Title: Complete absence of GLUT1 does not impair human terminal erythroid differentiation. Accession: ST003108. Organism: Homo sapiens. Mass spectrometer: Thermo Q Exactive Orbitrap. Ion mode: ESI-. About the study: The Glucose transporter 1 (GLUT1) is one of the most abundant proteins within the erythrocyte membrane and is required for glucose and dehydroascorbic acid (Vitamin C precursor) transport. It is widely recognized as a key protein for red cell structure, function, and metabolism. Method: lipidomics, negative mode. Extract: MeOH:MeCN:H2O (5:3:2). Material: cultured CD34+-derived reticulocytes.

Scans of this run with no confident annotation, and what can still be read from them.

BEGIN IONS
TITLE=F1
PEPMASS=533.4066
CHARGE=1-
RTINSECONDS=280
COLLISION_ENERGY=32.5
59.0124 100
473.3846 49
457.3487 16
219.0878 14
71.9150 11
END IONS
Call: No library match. Formula candidates: C30H53N4O4- (74% of fragment height). Losses from the precursor: C2H4O2 to 473.3846.

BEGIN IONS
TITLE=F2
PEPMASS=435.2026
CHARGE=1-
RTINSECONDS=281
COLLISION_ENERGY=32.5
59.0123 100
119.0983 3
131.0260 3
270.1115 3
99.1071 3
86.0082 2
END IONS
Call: Ion formula probably C23H31O8-. This scan alone may not settle the call. Some main peaks are unassigned, so the spectrum may be mixed.

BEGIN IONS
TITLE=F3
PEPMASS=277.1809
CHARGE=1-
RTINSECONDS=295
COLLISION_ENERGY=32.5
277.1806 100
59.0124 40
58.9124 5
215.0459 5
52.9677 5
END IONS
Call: Ion formula probably C17H25O3-.
